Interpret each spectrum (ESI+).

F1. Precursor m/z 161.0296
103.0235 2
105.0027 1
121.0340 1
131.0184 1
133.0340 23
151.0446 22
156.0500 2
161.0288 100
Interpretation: Reads as magnesium adduct ion (MgC4H9O5+). A better scan would help confirm this. tR 44 s.

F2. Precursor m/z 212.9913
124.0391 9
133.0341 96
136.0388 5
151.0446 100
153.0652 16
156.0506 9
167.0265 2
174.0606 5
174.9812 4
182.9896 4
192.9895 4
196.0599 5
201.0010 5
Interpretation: Mass differences fit SO3 to 133.0341. tR 48 s.

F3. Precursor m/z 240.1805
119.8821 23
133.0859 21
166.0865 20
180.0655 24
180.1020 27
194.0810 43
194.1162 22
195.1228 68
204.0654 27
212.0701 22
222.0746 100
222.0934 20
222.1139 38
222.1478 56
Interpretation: Ion formula C10H26NO5+; adduct and structure open. A better scan would help confirm this. tR 60 s.

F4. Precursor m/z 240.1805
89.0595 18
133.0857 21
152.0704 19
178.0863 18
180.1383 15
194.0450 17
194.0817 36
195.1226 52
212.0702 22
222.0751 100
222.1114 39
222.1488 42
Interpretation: Ion formula C10H26NO5+; adduct and structure open. A better scan would help confirm this. tR 61 s.

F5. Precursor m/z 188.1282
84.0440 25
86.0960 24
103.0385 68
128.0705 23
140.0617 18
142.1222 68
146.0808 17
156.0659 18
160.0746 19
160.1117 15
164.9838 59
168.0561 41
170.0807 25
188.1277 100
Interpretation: Ion formula probably C9H18NO3+. tR 65 s.

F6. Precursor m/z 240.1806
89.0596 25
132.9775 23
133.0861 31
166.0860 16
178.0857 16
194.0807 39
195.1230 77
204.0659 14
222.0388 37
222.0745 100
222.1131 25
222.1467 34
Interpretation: Ion formula probably C10H26NO5+. tR 72 s.

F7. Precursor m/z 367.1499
144.0802 21 C10H10N+
156.0805 16 C11H10N+
188.0699 31 C11H10NO2+
202.0857 21 C12H12NO2+
229.0964 48 C13H13N2O2+
230.0806 100 C13H12NO3+
247.1070 55 C13H15N2O3+
258.1118 22 C15H16NO3+
276.1221 18 C15H18NO4+ (C2H5NO3 lost)
332.1119 42 C17H18NO6+ (H2O + NH3 lost)
349.1005 23
349.1393 19 C17H21N2O6+ (H2O lost)
350.1221 27 C17H20NO7+ (NH3 lost)
367.1491 98 precursor
Interpretation: [M+H]+ of C17H22N2O7; best candidate, uncertain: Tryptophan 2-C-mannoside, NC(Cc1c(C2OC(CO)C(O)C(O)C2O)[nH]c2ccccc12)C(=O)O. tR 72 s.
Structure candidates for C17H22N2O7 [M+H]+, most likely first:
Tryptophan 2-C-mannoside, NC(Cc1c(C2OC(CO)C(O)C(O)C2O)[nH]c2ccccc12)C(=O)O, p=60%
O=C(O)C1Cc2c([nH]c3ccccc23)C(C(O)C(O)C(O)C(O)CO)N1, p=10%
1-beta-D-Glucopyranosyl-L-tryptophan, NC(Cc1cn(C2OC(CO)C(O)C(O)C2O)c2ccccc12)C(=O)O, p=6%
none of these, p=24%

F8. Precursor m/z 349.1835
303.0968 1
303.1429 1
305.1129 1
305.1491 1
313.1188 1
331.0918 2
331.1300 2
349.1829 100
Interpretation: Ion formula C14H30NaO8+; adduct and structure open. Another ion of the same compound would help confirm this. tR 77 s.

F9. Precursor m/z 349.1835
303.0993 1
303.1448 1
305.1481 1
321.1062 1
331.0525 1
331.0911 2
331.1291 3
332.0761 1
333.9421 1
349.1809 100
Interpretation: Ion formula probably C14H30NaO8+. Another ion of the same compound would help confirm this. tR 79 s.

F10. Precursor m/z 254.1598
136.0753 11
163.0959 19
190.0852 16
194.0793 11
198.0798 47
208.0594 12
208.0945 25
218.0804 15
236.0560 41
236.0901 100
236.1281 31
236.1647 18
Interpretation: Ion formula C10H24NO6+; adduct and structure open. A better scan would help confirm this. tR 83 s.

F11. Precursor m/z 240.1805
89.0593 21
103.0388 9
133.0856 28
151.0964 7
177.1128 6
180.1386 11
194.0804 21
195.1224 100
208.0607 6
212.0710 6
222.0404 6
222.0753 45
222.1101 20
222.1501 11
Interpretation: [M+NH4]+ of C10H22O5; best candidate, uncertain: 3,6,9,12-Tetraoxatetradecan-1-ol, CCOCCOCCOCCOCCO. tR 84 s.

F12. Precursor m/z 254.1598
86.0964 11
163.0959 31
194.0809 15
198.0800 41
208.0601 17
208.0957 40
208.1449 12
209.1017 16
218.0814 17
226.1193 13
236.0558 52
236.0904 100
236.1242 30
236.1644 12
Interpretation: Ion formula C10H24NO6+; adduct and structure open. A better scan would help confirm this. tR 84 s.

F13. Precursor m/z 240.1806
89.0594 20 C4H9O2+
103.0389 8 C4H7O3+
107.0698 5 C4H11O3+
133.0856 29
151.0962 8 C6H15O4+ (C4H11NO lost)
177.1126 6
180.0649 5
180.1374 4
194.0805 9
195.1224 100 C8H19O5+ (C2H7N lost)
222.0394 5
222.0753 16
222.1102 10
222.1475 8
Interpretation: C10H26NO5+; most likely C10H22O5 as [M+NH4]+. No structure assigned. Likely class: Organooxygen compounds. A better scan would help confirm this. tR 85 s.
Structure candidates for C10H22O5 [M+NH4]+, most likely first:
3,6,9,12-Tetraoxatetradecan-1-ol, CCOCCOCCOCCOCCO, p=35%
none of these, p=65%

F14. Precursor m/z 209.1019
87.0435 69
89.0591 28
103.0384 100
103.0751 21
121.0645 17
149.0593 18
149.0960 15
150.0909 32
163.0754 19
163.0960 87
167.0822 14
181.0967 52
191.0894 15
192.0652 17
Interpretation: Mass differences fit CH2O2 to 163.0960. Low-mass fragments fit 163.0960 C7H15O4+, 103.0751 C5H11O2+, 103.0384 C4H7O3+, 89.0591 C4H9O2+, 87.0435 C4H7O2+. Commonly read as 89.0591 (polyethylene glycol unit), though other structures fit. tR 89 s.

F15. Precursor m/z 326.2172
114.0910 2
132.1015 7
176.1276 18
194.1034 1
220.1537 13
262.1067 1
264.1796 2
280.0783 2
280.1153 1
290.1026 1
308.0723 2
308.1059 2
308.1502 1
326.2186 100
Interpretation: Candidate ion formulas, none certain: C14H32NO7+ 0.56. Under C14H32NO7+: assigned ions: 264.1796 C12H26NO5+, 220.1537 C10H22NO4+, 176.1276 C8H18NO3+. tR 92 s.

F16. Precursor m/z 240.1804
89.0592 23 C4H9O2+
103.0385 19 C4H7O3+
107.0698 5 C4H11O3+
120.0803 71
133.0855 26
151.0960 7 C6H15O4+ (C4H11NO lost)
165.0747 3
166.0851 2
177.1116 7 C8H17O4+ (C2H9NO lost)
194.0802 3
195.1222 100 C8H19O5+ (C2H7N lost)
222.0749 3
222.1117 4
222.1482 3
Interpretation: Ion formula C10H26NO5+; adduct and structure open. Likely class: Organooxygen compounds. A better scan would help confirm this. tR 96 s.

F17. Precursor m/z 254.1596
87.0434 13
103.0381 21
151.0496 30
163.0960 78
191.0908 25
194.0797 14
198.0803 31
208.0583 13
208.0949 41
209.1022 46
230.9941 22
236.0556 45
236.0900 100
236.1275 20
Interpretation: Ion formula C10H24NO6+; adduct and structure open. A better scan would help confirm this. tR 96 s.

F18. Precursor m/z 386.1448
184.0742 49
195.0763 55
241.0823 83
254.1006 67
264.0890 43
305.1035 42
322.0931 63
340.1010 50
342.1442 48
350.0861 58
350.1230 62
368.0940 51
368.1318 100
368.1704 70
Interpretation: Mass differences fit 2 H2O to 350.1230. tR 105 s.

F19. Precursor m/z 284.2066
89.0591 36 C4H9O2+
107.0697 2
133.0853 61 C6H13O3+
151.0960 9 C6H15O4+
177.1114 12
195.1221 6 C8H19O5+ (C4H11NO lost)
239.1481 100 C10H23O6+ (C2H7N lost)
266.1005 4
266.1361 2
Interpretation: [M+NH4]+ of C12H26O6; best candidate, uncertain: 3,6,9,12,15-Pentaoxaheptadecan-1-ol, CCOCCOCCOCCOCCOCCO. Likely class: Organooxygen compounds. tR 106 s.
Structure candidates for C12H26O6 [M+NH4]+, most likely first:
3,6,9,12,15-Pentaoxaheptadecan-1-ol, CCOCCOCCOCCOCCOCCO, p=54%
none of these, p=46%

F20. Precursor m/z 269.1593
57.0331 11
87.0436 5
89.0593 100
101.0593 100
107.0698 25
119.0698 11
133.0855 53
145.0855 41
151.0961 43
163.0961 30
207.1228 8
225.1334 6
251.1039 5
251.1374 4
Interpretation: Candidate ion formulas, none certain: C11H25O7+ 0.76. The first would be C11H24O7 as [M+H]+. Under C11H25O7+: main product ions: 225.1334 C9H21O6+, 207.1228 C9H19O5+, 163.0961 C7H15O4+, 151.0961 C6H15O4+, 145.0855 C7H13O3+, 133.0855 C6H13O3+, 119.0698 C5H11O3+, 107.0698 C4H11O3+, 101.0593 C5H9O2+, 89.0593 C4H9O2+, 87.0436 C4H7O2+, 57.0331 C3H5O+. tR 113 s.

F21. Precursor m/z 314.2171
89.0592 47 C4H9O2+
101.0593 47 C5H9O2+
107.0697 18 C4H11O3+
119.0699 9 C5H11O3+
133.0855 31 C6H13O3+
145.0855 38 C7H13O3+
151.0960 31 C6H15O4+
163.0961 27 C7H15O4+
207.1221 14
250.0702 7
268.1176 9
269.1587 100 C11H25O7+ (C2H7N lost)
278.0996 9
296.1121 16
Interpretation: C13H32NO7+; most likely C13H28O7 as [M+NH4]+. No structure assigned. tR 114 s.

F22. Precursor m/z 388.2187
84.0439 22 C4H6NO+
86.0960 18 C5H12N+
129.0654 51 C5H9N2O2+
132.1014 23 C6H14NO2+
146.0918 22 C5H12N3O2+
211.1185 42 C9H15N4O2+
212.1025 49 C9H14N3O3+
239.1131 57 C10H15N4O3+
240.0972 100 C10H14N3O4+
243.1334 53 C11H19N2O4+
257.1236 26 C10H17N4O4+
353.1815 25 C16H25N4O5+ (H2O + NH3 lost)
354.1646 18
370.2079 88 C16H28N5O5+ (H2O lost)
Interpretation: Tentatively Gln-Gln-Ile, CCC(C)C(NC(=O)C(CCC(N)=O)NC(=O)C(N)CCC(N)=O)C(=O)O or a related isomer (C16H29N5O6, [M+H]+). tR 116 s.
Structure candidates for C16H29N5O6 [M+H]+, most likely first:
Gln-Gln-Leu, CC(C)CC(NC(=O)C(CCC(N)=O)NC(=O)C(N)CCC(N)=O)C(=O)O, p=28%
Gln-Gln-Ile, CCC(C)C(NC(=O)C(CCC(N)=O)NC(=O)C(N)CCC(N)=O)C(=O)O, p=15%
none of these, p=57%

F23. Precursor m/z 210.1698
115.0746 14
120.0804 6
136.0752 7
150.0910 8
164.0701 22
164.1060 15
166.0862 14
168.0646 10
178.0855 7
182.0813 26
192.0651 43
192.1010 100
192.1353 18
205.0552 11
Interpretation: Ion formula probably C9H24NO4+. Another ion of the same compound would help confirm this. tR 118 s.

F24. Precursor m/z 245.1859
114.0909 18 C6H12NO+ (*C(=O)CCCCCN)
132.1015 14 C6H14NO2+ (*NCCCCCC(=O)O)
209.1644 2
227.1421 2
227.1749 11 C12H23N2O2+ (H2O lost)
228.1245 2
228.1588 66 C12H22NO3+ (NH3 lost)
245.1851 100 precursor
Interpretation: Likely N-(6-aminohexanoyl)-6-aminohexanoic acid, NCCCCCC(=O)NCCCCCC(=O)O (C12H24N2O3, [M+H]+). tR 121 s.
Structure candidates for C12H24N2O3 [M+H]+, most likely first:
N-(6-aminohexanoyl)-6-aminohexanoic acid, NCCCCCC(=O)NCCCCCC(=O)O, p=73%
none of these, p=27%

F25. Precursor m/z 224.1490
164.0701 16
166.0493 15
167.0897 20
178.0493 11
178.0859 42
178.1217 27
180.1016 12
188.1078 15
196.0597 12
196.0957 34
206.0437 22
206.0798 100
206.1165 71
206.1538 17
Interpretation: No confident match or formula. tR 122 s.

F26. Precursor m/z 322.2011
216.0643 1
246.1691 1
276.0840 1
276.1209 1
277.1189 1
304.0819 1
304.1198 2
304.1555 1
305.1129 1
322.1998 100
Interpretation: Ion formula probably C18H28NO4+. The call may need more than this one scan. tR 125 s.

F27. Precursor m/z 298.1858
89.0592 22 C4H9O2+
103.0385 68 C4H7O3+
121.0855 33 C5H13O3+
131.0698 32 C6H11O3+
133.0855 66 C6H13O3+
136.0614 56
147.0647 18 C6H11O4+
207.1223 100 C9H19O5+ (C3H9NO2 lost)
235.1173 33 C10H19O6+ (C2H9NO lost)
252.1224 12
253.1280 81 C10H21O7+ (C2H7N lost)
262.0706 11
280.0794 26
280.1172 22
Interpretation: C12H28NO7+; most likely C12H24O7 as [M+NH4]+. No structure assigned. tR 130 s.
Structure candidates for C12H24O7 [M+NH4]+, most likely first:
CCOC(=O)COCCOCCOCCOCCO, p=26%
none of these, p=74%

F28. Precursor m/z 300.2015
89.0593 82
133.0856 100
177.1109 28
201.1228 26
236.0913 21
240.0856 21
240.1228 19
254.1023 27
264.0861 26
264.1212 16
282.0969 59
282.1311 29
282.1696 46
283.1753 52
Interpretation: [M+NH4]+ of C12H26O7; best candidate, uncertain: Hexaethylene glycol, OCCOCCOCCOCCOCCOCCO. tR 137 s.

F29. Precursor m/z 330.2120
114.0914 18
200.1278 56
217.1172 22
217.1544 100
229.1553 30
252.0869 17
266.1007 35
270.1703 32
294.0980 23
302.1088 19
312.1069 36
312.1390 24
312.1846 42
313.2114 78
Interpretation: Low-mass fragments fit 114.0914 C6H12NO+. tR 144 s.

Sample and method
Source given for the study: environmental samples
MS platform: LTQ Orbitrap Elite
Study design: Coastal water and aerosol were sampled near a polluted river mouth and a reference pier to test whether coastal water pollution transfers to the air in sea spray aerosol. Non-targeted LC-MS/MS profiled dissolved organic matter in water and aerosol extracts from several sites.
Sample: method: LC-MS/MS positive mode, LTQ Orbitrap Elite; site: Imperial Beach; setting: surf zone; extract: PPL solid-phase extraction; latitude and longitude as deposited: 32.58 N, 117.13 W; material: seawater or river water
Project: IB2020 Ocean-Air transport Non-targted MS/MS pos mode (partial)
